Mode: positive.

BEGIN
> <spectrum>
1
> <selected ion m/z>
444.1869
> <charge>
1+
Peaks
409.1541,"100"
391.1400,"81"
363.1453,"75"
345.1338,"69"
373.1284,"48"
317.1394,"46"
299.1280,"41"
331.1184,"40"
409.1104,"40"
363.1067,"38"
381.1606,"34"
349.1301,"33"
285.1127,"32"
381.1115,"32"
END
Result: Unknown. Retention 4.3 min.

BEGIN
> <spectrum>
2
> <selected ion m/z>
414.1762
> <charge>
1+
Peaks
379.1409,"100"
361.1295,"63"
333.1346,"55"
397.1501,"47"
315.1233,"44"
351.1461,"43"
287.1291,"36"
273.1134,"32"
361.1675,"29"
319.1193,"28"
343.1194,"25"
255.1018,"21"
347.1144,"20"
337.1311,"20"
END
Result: No confident match or formula. Retention 4.3 min.

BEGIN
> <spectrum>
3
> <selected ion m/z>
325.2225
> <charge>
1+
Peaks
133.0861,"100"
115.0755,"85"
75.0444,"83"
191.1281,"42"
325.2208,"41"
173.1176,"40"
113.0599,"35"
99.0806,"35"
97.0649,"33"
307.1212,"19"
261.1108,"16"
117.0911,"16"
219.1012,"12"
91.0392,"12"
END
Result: By mass alone: 133.0861 C6H13O3+, 117.0911 C6H13O2+, 115.0755 C6H11O2+, 113.0599 C6H9O2+, 99.0806 C6H11O+, 97.0649 C6H9O+, 91.0392 C3H7O3+, 75.0444 C3H7O2+. Possible markers: 133.0861 (polyethylene glycol unit). Retention 4.3 min.

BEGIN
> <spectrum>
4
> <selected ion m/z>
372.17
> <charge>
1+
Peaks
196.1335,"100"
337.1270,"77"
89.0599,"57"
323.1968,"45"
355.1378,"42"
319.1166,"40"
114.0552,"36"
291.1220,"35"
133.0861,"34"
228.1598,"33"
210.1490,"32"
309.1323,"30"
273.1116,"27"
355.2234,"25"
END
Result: Probably not a sample metabolite as such: calcium adduct ion, CaC16H30NO6+. This scan alone may not settle the call. Retention 4.3 min.

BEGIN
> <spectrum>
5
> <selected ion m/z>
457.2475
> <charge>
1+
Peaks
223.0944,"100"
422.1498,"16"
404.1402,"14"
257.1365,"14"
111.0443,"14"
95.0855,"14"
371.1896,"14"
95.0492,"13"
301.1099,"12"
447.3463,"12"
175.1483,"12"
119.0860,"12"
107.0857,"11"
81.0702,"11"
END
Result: By mass alone: 119.0860 C9H11+, 111.0443 C6H7O2+, 107.0857 C8H11+, 95.0855 C7H11+, 95.0492 C6H7O+, 81.0702 C6H9+. Retention 4.3 min.

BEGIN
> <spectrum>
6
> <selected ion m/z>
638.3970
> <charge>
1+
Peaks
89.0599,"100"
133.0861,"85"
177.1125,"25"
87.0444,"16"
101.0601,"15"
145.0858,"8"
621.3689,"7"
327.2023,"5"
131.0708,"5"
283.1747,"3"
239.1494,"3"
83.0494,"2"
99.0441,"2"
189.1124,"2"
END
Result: By mass alone: 145.0858 C7H13O3+, 133.0861 C6H13O3+, 101.0601 C5H9O2+, 89.0599 C4H9O2+, 87.0444 C4H7O2+. Possible markers: 133.0861 (polyethylene glycol unit), 89.0599 (polyethylene glycol unit). Retention 4.4 min.

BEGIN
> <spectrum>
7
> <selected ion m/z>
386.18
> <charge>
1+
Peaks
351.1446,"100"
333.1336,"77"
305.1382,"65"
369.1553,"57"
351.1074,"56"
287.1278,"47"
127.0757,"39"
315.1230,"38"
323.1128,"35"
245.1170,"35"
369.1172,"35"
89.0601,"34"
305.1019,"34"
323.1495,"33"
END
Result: By mass alone: 127.0757 C7H11O2+, 89.0601 C4H9O2+. Possible markers: 89.0601 (polyethylene glycol unit). Retention 4.4 min.

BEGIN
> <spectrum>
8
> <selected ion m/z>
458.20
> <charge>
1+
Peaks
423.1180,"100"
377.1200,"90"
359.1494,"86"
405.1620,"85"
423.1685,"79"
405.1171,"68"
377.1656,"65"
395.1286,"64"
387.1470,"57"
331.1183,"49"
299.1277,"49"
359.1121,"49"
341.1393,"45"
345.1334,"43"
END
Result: Not annotated. Retention 4.4 min.

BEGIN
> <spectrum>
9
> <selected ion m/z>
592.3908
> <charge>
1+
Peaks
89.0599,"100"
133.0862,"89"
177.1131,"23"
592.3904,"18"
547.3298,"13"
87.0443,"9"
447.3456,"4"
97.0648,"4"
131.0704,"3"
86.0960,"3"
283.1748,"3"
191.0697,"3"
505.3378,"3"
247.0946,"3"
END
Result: By mass alone: 133.0862 C6H13O3+, 89.0599 C4H9O2+, 87.0443 C4H7O2+. Possible markers: 133.0862 (polyethylene glycol unit), 89.0599 (polyethylene glycol unit). Retention 4.4 min.

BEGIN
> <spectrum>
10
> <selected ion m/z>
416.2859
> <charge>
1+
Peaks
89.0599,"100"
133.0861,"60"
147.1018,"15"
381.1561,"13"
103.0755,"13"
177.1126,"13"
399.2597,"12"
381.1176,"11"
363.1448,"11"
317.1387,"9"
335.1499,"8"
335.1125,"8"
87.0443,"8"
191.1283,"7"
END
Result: By mass alone: 147.1018 C7H15O3+, 133.0861 C6H13O3+, 103.0755 C5H11O2+, 89.0599 C4H9O2+, 87.0443 C4H7O2+. Possible markers: 133.0861 (polyethylene glycol unit), 89.0599 (polyethylene glycol unit). Retention 4.5 min.

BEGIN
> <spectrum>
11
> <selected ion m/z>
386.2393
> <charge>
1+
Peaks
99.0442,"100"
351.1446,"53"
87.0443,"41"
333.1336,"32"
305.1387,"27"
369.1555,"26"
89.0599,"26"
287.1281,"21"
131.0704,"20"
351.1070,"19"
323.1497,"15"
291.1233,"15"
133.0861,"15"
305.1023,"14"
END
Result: By mass alone: 133.0861 C6H13O3+, 131.0704 C6H11O3+, 99.0442 C5H7O2+, 89.0599 C4H9O2+, 87.0443 C4H7O2+. Possible markers: 89.0599 (polyethylene glycol unit). Retention 4.5 min.

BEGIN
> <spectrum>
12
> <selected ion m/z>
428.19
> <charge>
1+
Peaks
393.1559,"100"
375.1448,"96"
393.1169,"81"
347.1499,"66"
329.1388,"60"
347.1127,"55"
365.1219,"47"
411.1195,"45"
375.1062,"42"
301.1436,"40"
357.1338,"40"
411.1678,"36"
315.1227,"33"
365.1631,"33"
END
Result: No annotation. Retention 4.5 min.

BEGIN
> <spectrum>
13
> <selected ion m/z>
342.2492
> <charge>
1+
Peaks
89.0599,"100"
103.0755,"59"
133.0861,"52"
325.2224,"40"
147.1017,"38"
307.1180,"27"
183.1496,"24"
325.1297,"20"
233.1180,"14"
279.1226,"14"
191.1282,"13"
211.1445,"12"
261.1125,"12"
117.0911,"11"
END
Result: By mass alone: 133.0861 C6H13O3+, 117.0911 C6H13O2+, 103.0755 C5H11O2+, 89.0599 C4H9O2+. Possible markers: 133.0861 (polyethylene glycol unit), 89.0599 (polyethylene glycol unit). Retention 4.5 min.

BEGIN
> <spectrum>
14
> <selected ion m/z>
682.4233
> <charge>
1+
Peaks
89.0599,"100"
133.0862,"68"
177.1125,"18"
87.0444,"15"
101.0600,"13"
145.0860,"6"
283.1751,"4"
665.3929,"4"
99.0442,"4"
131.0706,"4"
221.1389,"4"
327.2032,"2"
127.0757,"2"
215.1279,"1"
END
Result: By mass alone: 145.0860 C7H13O3+, 133.0862 C6H13O3+, 101.0600 C5H9O2+, 89.0599 C4H9O2+, 87.0444 C4H7O2+. Possible markers: 133.0862 (polyethylene glycol unit), 89.0599 (polyethylene glycol unit). Retention 4.5 min.

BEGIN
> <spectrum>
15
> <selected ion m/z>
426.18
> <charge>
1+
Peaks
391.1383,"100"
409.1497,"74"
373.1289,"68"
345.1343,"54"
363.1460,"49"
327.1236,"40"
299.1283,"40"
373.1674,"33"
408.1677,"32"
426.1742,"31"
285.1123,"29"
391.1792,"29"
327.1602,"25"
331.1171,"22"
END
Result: Unknown. Retention 4.5 min.

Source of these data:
Source given for the study: environmental samples
Acquired on: Q Exactive
Preparation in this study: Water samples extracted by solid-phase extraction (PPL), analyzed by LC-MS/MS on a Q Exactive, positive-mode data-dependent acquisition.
Extract: solid-phase extraction (PPL)
Material: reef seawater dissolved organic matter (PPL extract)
Setting: coral reef, Moorea
Data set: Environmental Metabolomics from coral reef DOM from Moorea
